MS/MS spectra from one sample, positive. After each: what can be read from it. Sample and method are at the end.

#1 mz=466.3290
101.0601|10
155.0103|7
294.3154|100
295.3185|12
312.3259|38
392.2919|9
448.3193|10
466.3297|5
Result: Composition C23H49NO6P+; not identified further. tR 2282 s.

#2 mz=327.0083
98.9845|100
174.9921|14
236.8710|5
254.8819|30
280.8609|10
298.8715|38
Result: Ion formula probably C9H19Cl3O4P+. Likely class: Organic phosphoric acids and derivatives. Confidence 0.66. tR 2279 s.
Ranked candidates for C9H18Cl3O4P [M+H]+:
- 22% Tris(1-chloro-2-propyl)phosphate, CC(CCl)OP(=O)(OC(C)CCl)OC(C)CCl
- 78% other

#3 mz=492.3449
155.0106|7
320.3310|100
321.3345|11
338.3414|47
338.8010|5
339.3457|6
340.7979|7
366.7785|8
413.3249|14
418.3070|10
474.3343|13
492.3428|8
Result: Composition C25H51NO6P+; not identified further. tR 2285 s.

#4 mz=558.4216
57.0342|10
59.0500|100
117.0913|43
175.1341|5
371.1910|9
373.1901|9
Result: Tentatively PPG (9), CC(O)COC(C)COC(C)COC(C)COC(C)COC(C)COC(C)COC(C)COC(C)CO (C27H56O10, [M+NH4]+). Likely class: Organooxygen compounds. Confidence 0.57. tR 2280 s.
Annotated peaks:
- 175.1341 C9H19O3+
- 117.0913 C6H13O2+
- 59.0500 C3H7O+
- 57.0342 C3H5O+
Ranked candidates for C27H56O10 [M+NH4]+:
- 57% PPG (9), CC(O)COC(C)COC(C)COC(C)COC(C)COC(C)COC(C)COC(C)COC(C)CO
- 43% other

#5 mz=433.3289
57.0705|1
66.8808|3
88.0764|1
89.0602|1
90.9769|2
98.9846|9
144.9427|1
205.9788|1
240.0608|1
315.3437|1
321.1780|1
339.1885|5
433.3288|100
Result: Composition C25H46NaO4+; not identified further. This ion alone may not settle the call. tR 2280 s.

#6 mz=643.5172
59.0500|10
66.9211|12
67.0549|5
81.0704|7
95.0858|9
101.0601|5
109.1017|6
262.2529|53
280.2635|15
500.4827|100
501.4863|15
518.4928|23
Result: [M+H]+ of C36H71N2O5P; a weak lead is CCCCCCCCCC=CCCC=CC(O)C(COP(=O)(O)CCN)NC(=O)CCCCCCCCCCCCCCC or something close to it. Likely class: Sphingolipids. Confidence 0.52. tR 2281 s.
Annotated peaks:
- 500.4827 C34H62NO+
- 280.2635 C18H34NO+
- 262.2529 C18H32N+
- 109.1017 C8H13+
- 101.0601 C5H9O2+
- 95.0858 C7H11+
- 81.0704 C6H9+
- 67.0549 C5H7+
- 59.0500 C3H7O+
Ranked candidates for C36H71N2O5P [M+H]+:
- 38% CCCCCCCCCC=CCCC=CC(O)C(COP(=O)(O)CCN)NC(=O)CCCCCCCCCCCCCCC
- 62% other

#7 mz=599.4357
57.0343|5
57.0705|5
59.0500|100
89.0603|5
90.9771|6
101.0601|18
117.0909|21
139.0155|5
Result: [M+H]+ of C30H62O11; a weak lead is CC(O)COC(C)COC(C)COC(C)COC(C)COCC(C)OCC(C)OCC(C)OCC(C)OCC(C)O or something close to it. Likely class: Organooxygen compounds. Confidence 0.52. tR 2281 s.
Annotated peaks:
- 117.0909 C6H13O2+
- 101.0601 C5H9O2+
- 89.0603 C4H9O2+
- 59.0500 C3H7O+
- 57.0705 C4H9+
- 57.0343 C3H5O+
Ranked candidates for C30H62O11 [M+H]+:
- 30% PPG (10), CC(O)COC(C)COC(C)COC(C)COC(C)COC(C)COC(C)COC(C)COC(C)COC(C)CO
- 13% CC(O)COC(C)COC(C)COC(C)COC(C)COCC(C)OCC(C)OCC(C)OCC(C)OCC(C)O
- 57% other

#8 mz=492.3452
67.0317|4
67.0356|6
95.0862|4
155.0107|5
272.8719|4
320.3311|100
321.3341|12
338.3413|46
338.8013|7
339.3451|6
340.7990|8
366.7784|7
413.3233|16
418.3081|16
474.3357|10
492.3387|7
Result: Likely the lipid LPE O-20:2 (C25H50NO6P, [M+H]+). Confidence 0.85. tR 2280 s.
Annotated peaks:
- 474.3357 C25H49NO5P+
- 418.3081 C22H45NO4P+
- 320.3311 C22H42N+
- 155.0107 C3H8O5P+
- 95.0862 C7H11+

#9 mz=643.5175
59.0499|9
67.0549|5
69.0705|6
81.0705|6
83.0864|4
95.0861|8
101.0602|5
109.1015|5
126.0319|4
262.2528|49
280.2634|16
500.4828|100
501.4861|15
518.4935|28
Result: [M+H]+ of C36H71N2O5P; a weak lead is CCCCCCCCCC=CCCC=CC(O)C(COP(=O)(O)CCN)NC(=O)CCCCCCCCCCCCCCC or something close to it. Likely class: Sphingolipids. Confidence 0.52. tR 2287 s.
Annotated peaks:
- 518.4935 C34H64NO2+
- 500.4828 C34H62NO+
- 262.2528 C18H32N+
- 126.0319 C2H9NO3P+
- 109.1015 C8H13+
- 101.0602 C5H9O2+
- 95.0861 C7H11+
- 83.0864 C6H11+
- 81.0705 C6H9+
- 69.0705 C5H9+
- 67.0549 C5H7+
- 59.0499 C3H7O+
Ranked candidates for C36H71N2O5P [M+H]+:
- 38% CCCCCCCCCC=CCCC=CC(O)C(COP(=O)(O)CCN)NC(=O)CCCCCCCCCCCCCCC
- 62% other

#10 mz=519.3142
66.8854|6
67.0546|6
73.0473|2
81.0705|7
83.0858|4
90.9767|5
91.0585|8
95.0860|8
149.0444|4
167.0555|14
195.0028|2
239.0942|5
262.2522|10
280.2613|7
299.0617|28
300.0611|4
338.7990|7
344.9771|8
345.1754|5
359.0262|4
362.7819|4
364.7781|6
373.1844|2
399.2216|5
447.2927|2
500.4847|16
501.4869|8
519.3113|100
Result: Reads as siloxane background ion. This scan alone may not settle the call. Confidence 0.93. tR 2287 s.

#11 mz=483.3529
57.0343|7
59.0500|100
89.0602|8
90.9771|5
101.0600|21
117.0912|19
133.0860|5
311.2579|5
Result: Likely PPG (8), CC(O)COC(C)COC(C)COC(C)COC(C)COC(C)COC(C)COC(C)CO or a close isomer (C24H50O9, [M+H]+). Likely class: Organooxygen compounds. Confidence 0.89. tR 2283 s.
Annotated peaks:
- 133.0860 C6H13O3+
- 117.0912 C6H13O2+
- 101.0600 C5H9O2+
- 89.0602 C4H9O2+
- 59.0500 C3H7O+
- 57.0343 C3H5O+
Ranked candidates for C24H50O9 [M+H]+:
- 21% PPG (8), CC(O)COC(C)COC(C)COC(C)COC(C)COC(C)COC(C)COC(C)CO
- 12% CC(O)COC(C)COC(C)COC(C)COCC(C)OCC(C)OCC(C)OCC(C)O
- 67% other

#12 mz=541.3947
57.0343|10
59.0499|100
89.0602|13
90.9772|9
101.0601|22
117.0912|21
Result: Tentatively PPG (9), CC(O)COC(C)COC(C)COC(C)COC(C)COC(C)COC(C)COC(C)COC(C)CO (C27H56O10, [M+H]+). Confidence 0.62. tR 2285 s.
Annotated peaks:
- 117.0912 C6H13O2+
- 101.0601 C5H9O2+
- 89.0602 C4H9O2+
- 59.0499 C3H7O+
- 57.0343 C3H5O+
Ranked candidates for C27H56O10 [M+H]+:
- 62% PPG (9), CC(O)COC(C)COC(C)COC(C)COC(C)COC(C)COC(C)COC(C)COC(C)CO
- 38% other

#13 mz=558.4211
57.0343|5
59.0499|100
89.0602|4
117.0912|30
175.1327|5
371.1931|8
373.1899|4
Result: Tentatively PPG (9), CC(O)COC(C)COC(C)COC(C)COC(C)COC(C)COC(C)COC(C)COC(C)CO (C27H56O10, [M+NH4]+). Likely class: Organooxygen compounds. Confidence 0.57. tR 2286 s.
Annotated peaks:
- 175.1327 C9H19O3+
- 117.0912 C6H13O2+
- 89.0602 C4H9O2+
- 59.0499 C3H7O+
- 57.0343 C3H5O+
Ranked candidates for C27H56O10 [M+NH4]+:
- 57% PPG (9), CC(O)COC(C)COC(C)COC(C)COC(C)COC(C)COC(C)COC(C)COC(C)CO
- 43% other

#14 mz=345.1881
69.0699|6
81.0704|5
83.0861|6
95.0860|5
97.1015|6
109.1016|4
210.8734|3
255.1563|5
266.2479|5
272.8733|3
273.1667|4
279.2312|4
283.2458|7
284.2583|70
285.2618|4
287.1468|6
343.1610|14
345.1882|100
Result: Fragments with one fitting formula: 109.1016 C8H13+, 97.1015 C7H13+, 95.0860 C7H11+, 83.0861 C6H11+, 81.0704 C6H9+, 69.0699 C5H9+. tR 2278 s.

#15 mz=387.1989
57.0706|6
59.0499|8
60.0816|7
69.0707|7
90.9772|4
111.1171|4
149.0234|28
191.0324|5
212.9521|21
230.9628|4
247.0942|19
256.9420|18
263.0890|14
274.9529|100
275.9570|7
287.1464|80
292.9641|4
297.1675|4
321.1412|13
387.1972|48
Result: Fragments with one fitting formula: 149.0234 C8H5O3+, 69.0707 C5H9+. Often a marker: 149.0234 (phthalate); isomers are possible. tR 2280 s.

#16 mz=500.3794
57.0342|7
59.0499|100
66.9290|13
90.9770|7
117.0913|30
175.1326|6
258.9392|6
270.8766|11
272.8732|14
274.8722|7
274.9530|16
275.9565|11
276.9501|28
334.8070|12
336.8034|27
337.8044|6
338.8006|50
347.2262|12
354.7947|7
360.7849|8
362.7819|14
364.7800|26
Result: Ion formula probably C24H54NO9+. This scan alone may not settle the call. Much of the strong signal is not assigned to this ion. tR 2282 s.

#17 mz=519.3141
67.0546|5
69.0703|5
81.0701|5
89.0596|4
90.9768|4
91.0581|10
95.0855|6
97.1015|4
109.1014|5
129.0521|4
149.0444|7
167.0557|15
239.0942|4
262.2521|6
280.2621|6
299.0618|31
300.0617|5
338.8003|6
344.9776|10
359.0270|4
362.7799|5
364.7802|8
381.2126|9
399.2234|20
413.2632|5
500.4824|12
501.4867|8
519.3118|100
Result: Reads as siloxane background ion. This scan alone may not settle the call. Confidence 0.93. tR 2281 s.

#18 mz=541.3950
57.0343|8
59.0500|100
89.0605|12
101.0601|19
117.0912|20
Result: Tentatively PPG (9), CC(O)COC(C)COC(C)COC(C)COC(C)COC(C)COC(C)COC(C)COC(C)CO (C27H56O10, [M+H]+). Likely class: Organooxygen compounds. Confidence 0.62. tR 2279 s.
Annotated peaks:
- 117.0912 C6H13O2+
- 101.0601 C5H9O2+
- 89.0605 C4H9O2+
- 59.0500 C3H7O+
- 57.0343 C3H5O+
Ranked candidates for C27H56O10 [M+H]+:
- 62% PPG (9), CC(O)COC(C)COC(C)COC(C)COC(C)COC(C)COC(C)COC(C)COC(C)CO
- 38% other

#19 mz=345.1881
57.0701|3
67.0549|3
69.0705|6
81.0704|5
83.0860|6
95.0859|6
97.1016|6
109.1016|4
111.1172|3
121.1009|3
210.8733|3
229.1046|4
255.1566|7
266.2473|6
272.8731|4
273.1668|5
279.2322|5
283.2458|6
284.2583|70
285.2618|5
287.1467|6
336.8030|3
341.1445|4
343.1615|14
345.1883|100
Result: Fragments with one fitting formula: 109.1016 C8H13+, 97.1016 C7H13+, 95.0859 C7H11+, 83.0860 C6H11+, 81.0704 C6H9+, 69.0705 C5H9+. tR 2284 s.

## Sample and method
Organism or sample type: Vulcanidas insolatus
Mass spectrometer: Q Exactive
Preparation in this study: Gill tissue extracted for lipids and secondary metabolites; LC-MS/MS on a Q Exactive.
Sample metadata: material: gill tissue
Project: Bathymodiolus comp
Tags: metabolomics
